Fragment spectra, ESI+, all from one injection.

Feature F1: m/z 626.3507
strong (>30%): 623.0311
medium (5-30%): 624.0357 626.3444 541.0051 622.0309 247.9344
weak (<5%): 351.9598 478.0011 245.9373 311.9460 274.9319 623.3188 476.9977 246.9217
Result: Ion formula probably C30H53NNaO11+. This ion alone may not settle the call. Some main peaks are unassigned, so the spectrum may be mixed. tR 209 s.

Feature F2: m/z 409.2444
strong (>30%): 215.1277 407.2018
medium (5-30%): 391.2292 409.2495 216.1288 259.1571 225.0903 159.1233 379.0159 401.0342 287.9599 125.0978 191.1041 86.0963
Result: C19H37O9+; most likely C19H36O9 as [M+H]+. No structure assigned. A better scan would help confirm this. Estimated probability 0.84. tR 211 s.
Peak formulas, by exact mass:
215.1277 C11H19O4+
Ranked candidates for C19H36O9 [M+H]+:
O=C(O)CCCCCCCC(=O)OCCOCCOCCOCCOCCO (in silico) 0.16
something else 0.84

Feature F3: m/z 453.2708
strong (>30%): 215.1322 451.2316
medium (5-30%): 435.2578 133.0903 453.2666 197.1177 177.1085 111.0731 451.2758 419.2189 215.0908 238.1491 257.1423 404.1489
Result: Ion formula probably C21H41O10+. A better scan would help confirm this. Some main peaks are unassigned, so the spectrum may be mixed. tR 214 s.

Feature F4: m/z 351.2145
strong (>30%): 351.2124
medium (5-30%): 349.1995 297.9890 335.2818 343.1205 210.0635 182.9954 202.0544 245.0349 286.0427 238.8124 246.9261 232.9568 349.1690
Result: Ion formula probably C18H32NaO5+. A better scan would help confirm this. tR 215 s.

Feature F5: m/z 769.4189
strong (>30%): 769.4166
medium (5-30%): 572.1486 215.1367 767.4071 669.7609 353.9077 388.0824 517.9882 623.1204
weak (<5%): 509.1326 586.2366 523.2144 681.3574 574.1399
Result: Ion formula probably C34H66NaO17+. This ion alone may not settle the call. tR 222 s.

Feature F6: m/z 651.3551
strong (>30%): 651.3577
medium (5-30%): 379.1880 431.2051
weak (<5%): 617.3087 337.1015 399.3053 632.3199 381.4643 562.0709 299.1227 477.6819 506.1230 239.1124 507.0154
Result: Composition C29H56NaO14+; not identified further. This ion alone may not settle the call. tR 226 s.

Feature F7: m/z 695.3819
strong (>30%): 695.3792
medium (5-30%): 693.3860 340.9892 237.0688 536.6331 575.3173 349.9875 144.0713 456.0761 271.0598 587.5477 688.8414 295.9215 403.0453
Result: Composition C31H60NaO15+; not identified further. This ion alone may not settle the call. tR 229 s.

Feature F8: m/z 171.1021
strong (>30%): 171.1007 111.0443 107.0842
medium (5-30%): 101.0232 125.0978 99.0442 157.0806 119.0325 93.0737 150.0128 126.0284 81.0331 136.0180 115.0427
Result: Ion formula probably C9H15O3+. tR 231 s.

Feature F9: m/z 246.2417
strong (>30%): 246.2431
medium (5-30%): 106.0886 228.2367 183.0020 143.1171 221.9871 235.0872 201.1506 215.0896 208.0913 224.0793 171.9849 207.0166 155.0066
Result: Composition C14H32NO2+; not identified further. A better scan would help confirm this. tR 237 s.

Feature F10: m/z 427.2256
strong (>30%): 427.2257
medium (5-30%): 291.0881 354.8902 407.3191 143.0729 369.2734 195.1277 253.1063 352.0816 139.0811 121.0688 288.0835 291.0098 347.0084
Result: Ion formula probably C21H34F2NaO5+. This ion alone may not settle the call. tR 240 s.

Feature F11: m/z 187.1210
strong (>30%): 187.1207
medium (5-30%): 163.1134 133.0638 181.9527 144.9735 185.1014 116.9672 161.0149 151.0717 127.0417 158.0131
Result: Ion formula probably C10H16N2Na+. This ion alone may not settle the call. tR 241 s.

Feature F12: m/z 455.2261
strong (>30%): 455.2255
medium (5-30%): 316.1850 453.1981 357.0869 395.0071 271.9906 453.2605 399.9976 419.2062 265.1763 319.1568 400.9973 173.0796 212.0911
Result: Ion formula probably C21H36NaO9+. A better scan would help confirm this. tR 248 s.

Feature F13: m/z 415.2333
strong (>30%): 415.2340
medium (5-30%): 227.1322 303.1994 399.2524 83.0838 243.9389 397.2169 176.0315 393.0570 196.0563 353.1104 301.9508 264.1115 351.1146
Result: Ion formula probably C21H35O8+. A better scan would help confirm this. tR 251 s.

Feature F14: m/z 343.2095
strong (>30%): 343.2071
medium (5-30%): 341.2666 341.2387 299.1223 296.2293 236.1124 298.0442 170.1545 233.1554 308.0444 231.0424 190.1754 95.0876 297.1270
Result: Ion formula probably C16H32NaO6+. This ion alone may not settle the call. tR 280 s.

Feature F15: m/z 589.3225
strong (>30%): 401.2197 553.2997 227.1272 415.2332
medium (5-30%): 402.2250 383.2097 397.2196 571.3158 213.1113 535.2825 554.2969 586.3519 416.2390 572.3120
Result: Composition C29H49O12+; not identified further. A better scan would help confirm this. tR 293 s.

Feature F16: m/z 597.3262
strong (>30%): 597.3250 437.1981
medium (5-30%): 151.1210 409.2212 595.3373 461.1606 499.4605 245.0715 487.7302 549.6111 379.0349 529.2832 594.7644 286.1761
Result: Composition C29H50NaO11+; not identified further. A better scan would help confirm this. tR 300 s.

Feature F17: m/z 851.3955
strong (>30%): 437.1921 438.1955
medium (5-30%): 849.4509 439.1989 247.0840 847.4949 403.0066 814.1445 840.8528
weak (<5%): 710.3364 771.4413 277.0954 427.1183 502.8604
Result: Ion formula probably C48H60NaO12+. A better scan would help confirm this. Estimated probability 0.77. tR 300 s.
Peak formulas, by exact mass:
437.1921 C24H30NaO6+

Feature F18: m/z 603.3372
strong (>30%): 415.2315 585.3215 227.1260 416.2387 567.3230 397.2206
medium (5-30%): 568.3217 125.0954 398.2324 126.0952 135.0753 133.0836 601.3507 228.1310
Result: Ion formula probably C30H51O12+. This ion alone may not settle the call. tR 303 s.

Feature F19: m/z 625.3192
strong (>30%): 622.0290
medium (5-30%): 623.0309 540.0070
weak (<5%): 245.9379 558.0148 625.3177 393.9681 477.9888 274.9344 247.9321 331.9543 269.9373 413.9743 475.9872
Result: Ion formula probably C30H50NaO12+. This ion alone may not settle the call. Some main peaks are unassigned, so the spectrum may be mixed. tR 306 s.

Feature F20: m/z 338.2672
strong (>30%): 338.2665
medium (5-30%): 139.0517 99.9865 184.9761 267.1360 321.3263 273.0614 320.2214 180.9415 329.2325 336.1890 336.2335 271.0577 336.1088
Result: Ion formula probably C20H36NO3+. A better scan would help confirm this. tR 345 s.

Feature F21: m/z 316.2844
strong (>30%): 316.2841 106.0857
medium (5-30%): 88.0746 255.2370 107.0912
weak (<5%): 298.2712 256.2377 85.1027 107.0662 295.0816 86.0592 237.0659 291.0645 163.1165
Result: C18H38NO3+; most likely C18H37NO3 as [M+H]+. No structure assigned. A better scan would help confirm this. Estimated probability 0.85. tR 346 s.
Peak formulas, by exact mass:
88.0746 C4H10NO+
106.0857 C4H12NO2+
316.2841 precursor
Ranked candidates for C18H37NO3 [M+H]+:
N,N-bis(2-hydroxyethyl)tetradecanamide, CCCCCCCCCCCCCC(=O)N(CCO)CCO 0.32
something else 0.68

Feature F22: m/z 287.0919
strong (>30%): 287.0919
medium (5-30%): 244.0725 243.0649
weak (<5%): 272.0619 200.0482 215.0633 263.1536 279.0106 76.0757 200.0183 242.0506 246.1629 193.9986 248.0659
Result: [M+H]+ of C16H14O5; best candidate, uncertain: Lichexanthone, COc1cc(C)c2c(=O)c3c(O)cc(OC)cc3oc2c1. Estimated probability 0.50. tR 366 s.
Peak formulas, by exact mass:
243.0649 C14H11O4+ (C2H4O lost)
244.0725 C14H12O4+•
287.0919 precursor
Ranked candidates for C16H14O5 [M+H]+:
Lichexanthone, COc1cc(C)c2c(=O)c3c(O)cc(OC)cc3oc2c1 0.50
7-hydroxy-3-(hydroxymethyl)-1-methoxy-6-methylxanthen-9-one, COc1cc(CO)cc2oc3cc(C)c(O)cc3c(=O)c12 0.05
something else 0.45

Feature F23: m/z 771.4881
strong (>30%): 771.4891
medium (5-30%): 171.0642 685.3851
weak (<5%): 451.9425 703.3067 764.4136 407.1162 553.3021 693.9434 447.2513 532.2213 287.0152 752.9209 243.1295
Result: Ion formula probably C41H71O13+. A better scan would help confirm this. tR 370 s.

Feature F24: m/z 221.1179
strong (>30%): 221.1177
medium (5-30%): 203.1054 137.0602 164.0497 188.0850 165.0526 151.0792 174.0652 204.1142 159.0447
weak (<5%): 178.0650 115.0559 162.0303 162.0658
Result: Ion formula probably C13H17O3+. tR 371 s.

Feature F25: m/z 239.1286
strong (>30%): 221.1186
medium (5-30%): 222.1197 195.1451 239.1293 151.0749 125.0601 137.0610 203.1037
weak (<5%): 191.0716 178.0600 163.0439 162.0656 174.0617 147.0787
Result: Ion formula probably C13H19O4+. tR 372 s.

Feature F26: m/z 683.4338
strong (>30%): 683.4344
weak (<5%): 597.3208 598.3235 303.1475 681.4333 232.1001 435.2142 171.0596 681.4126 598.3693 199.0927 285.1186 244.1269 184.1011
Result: Ion formula probably C37H63O11+. A better scan would help confirm this. tR 373 s.

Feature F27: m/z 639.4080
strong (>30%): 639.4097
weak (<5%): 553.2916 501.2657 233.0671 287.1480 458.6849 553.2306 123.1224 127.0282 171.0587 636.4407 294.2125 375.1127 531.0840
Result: Ion formula probably C33H60NaO10+. A better scan would help confirm this. tR 375 s.

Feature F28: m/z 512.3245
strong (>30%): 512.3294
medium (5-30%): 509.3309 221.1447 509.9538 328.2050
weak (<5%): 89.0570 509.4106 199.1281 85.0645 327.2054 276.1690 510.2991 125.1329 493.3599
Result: By mass alone: 125.1329 C9H17+, 85.0645 C5H9O+. tR 378 s.

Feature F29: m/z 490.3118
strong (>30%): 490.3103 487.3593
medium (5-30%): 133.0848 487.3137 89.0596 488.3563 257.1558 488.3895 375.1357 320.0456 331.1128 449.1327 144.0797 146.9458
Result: By mass alone: 89.0596 C4H9O2+. Often a marker: 89.0596 (polyethylene glycol unit); isomers are possible. tR 379 s.
